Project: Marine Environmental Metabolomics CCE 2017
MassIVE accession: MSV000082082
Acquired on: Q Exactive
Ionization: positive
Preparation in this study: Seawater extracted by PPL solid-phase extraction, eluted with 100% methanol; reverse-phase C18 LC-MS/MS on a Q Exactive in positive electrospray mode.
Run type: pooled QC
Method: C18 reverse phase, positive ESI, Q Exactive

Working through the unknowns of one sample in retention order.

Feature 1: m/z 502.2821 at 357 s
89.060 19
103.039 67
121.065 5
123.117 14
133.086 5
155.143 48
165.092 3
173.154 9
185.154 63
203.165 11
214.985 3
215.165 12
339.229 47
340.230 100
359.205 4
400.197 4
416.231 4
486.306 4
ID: Neutral losses: C6H10O5 to 340.230.

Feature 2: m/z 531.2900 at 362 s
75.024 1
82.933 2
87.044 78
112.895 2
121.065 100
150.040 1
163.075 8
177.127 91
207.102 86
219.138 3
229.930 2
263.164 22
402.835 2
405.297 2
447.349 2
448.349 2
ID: Formula candidates: C37H39O3+ (82% of fragment height); C25H43N2O10+ (87% of fragment height). If right, neutral C37H38O3, [M+H]+. If C37H39O3+: fragment formulas: 263.164 C16H23O3+, 207.102 C12H15O3+, 177.127 C12H17O+, 163.075 C10H11O2+, 121.065 C8H9O+, 87.044 C4H7O2+.

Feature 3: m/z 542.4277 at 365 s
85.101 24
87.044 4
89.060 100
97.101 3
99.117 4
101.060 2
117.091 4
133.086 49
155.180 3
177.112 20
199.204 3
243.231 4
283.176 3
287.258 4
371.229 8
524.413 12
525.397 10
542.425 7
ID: Tentatively CCCCCCCCCCCOCCOCCOCCOCCOCCOCCOCCOCCO or a related isomer (C27H56O9, [M+NH4]+). Class: Organooxygen compounds.
Fragment ions: 85.101 C6H13+ | 87.044 C4H7O2+ | 89.060 C4H9O2+ | 117.091 C6H13O2+ | 133.086 C6H13O3+ | 177.112 C8H17O4+ | 371.229 C16H35O9+ | 524.413 C27H58NO8+ | 525.397 C27H57O9+ | 542.425 precursor
Ranked candidates for C27H56O9 [M+NH4]+: CCCCCCCCCCCOCCOCCOCCOCCOCCOCCOCCOCCO (0.51) | other (0.49)

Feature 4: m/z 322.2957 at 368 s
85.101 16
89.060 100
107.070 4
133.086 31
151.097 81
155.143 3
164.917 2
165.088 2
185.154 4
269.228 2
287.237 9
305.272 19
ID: Tentatively 2-[2-(2-undecoxyethoxy)ethoxy]ethanol, CCCCCCCCCCCOCCOCCOCCO or a related isomer (C17H36O4, [M+NH4]+).
Fragment ions: 85.101 C6H13+ | 151.097 C6H15O4+
Ranked candidates for C17H36O4 [M+NH4]+: 2-[2-(2-undecoxyethoxy)ethoxy]ethanol, CCCCCCCCCCCOCCOCCOCCO (0.69) | 2-[2-[2-(9-methyldecoxy)ethoxy]ethoxy]ethanol, CC(C)CCCCCCCCOCCOCCOCCO (0.07) | other (0.24)

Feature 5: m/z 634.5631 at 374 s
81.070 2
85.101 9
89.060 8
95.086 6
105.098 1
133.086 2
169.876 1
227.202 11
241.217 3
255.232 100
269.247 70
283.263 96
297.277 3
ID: Ion formula probably C36H76NO7+.
Fragment ions: 85.101 C6H13+ | 95.086 C7H11+ | 227.202 C14H27O2+ | 255.232 C16H31O2+ | 269.247 C17H33O2+ | 283.263 C18H35O2+

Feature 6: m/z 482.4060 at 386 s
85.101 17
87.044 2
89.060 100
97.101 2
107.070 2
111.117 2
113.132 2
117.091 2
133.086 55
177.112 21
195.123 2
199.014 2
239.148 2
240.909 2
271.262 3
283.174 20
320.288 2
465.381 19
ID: Ion C25H56NO7+, likely [M+NH4]+ of C25H52O7; structure open.
Fragment ions: 85.101 C6H13+ | 283.174 C12H27O7+ | 465.381 C25H53O7+
Ranked candidates for C25H52O7 [M+NH4]+: CCCCCCCCCCCCCOCCOCCOCCOCCOCCOCCO (0.27) | CCCCCCCCCCCC(C)OCCOCCOCCOCCOCCOCCO (in silico) (0.08) | other (0.65)

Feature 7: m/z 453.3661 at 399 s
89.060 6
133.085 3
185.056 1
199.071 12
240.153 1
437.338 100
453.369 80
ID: Formula candidates: C26H49N2O4+ (95% of fragment height).

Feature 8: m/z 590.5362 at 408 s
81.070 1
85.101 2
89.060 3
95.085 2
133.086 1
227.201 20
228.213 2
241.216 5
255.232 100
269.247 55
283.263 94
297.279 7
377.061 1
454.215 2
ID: Ion formula probably C34H72NO6+.
Fragment ions: 227.201 C14H27O2+ | 241.216 C15H29O2+ | 255.232 C16H31O2+ | 269.247 C17H33O2+ | 283.263 C18H35O2+ | 297.279 C19H37O2+

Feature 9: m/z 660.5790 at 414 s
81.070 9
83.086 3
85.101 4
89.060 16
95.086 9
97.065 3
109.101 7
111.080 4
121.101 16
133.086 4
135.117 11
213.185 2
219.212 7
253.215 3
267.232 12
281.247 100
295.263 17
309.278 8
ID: Formula candidates: C38H78NO7+ (100% of fragment height). If C38H78NO7+: fragments: 309.278 C20H37O2+, 295.263 C19H35O2+, 281.247 C18H33O2+, 267.232 C17H31O2+, 219.212 C16H27+, 135.117 C10H15+, 121.101 C9H13+, 109.101 C8H13+, 95.086 C7H11+, 85.101 C6H13+, 81.070 C6H9+.

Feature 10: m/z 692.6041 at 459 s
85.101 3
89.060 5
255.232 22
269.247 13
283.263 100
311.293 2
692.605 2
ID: Formula candidates: C39H82NO8+ (100% of fragment height). If C39H82NO8+: fragment formulas: 283.263 C18H35O2+, 269.247 C17H33O2+, 255.232 C16H31O2+.

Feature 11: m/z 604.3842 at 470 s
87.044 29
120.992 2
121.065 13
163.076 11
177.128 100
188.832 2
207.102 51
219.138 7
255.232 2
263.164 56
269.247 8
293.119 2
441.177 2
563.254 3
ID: Likely Cc1cc(CCC(=O)OCCOCCOCCOC(=O)CCc2cc(C)c(O)c(C(C)(C)C)c2)cc(C(C)(C)C)c1O (C34H50O8, [M+NH4]+).
Fragment ions: 87.044 C4H7O2+ | 121.065 C8H9O+ | 163.076 C10H11O2+ | 177.128 C12H17O+ | 207.102 C12H15O3+ | 219.138 C14H19O2+ | 263.164 C16H23O3+ | 269.247 C17H33O2+
Ranked candidates for C34H50O8 [M+NH4]+: Cc1cc(CCC(=O)OCCOCCOCCOC(=O)CCc2cc(C)c(O)c(C(C)(C)C)c2)cc(C(C)(C)C)c1O (0.84) | other (0.16)

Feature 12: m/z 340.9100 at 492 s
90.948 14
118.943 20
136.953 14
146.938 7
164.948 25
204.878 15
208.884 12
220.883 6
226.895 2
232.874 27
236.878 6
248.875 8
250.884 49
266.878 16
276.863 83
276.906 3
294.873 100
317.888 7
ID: Reads as inorganic or metal-containing ion.

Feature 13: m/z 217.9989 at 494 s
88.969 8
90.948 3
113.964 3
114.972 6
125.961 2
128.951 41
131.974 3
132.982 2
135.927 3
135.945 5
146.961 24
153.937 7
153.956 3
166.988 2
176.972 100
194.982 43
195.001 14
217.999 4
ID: Reads as inorganic or metal-containing ion.

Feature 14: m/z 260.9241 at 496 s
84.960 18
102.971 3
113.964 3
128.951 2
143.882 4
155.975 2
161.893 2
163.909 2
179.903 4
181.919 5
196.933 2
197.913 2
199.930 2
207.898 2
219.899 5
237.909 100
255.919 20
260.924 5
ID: Reads as inorganic or metal-containing ion.

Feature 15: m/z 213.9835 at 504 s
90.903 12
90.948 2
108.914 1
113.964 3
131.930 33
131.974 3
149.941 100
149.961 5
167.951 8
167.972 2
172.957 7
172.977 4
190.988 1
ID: Reads as inorganic or metal-containing ion.

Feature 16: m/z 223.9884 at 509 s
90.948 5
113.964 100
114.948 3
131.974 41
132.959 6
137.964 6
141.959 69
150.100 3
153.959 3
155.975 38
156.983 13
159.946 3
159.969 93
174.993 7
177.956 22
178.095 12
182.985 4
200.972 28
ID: Reads as inorganic or metal-containing ion.

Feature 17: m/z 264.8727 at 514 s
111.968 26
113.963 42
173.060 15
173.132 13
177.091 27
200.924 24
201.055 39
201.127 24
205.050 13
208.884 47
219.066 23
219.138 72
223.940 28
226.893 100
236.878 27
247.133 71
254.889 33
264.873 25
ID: Neutral losses: CO to 236.878.

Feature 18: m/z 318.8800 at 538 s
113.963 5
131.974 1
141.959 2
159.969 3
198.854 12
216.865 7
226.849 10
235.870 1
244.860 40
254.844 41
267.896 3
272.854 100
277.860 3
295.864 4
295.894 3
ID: Reads as inorganic or metal-containing ion.
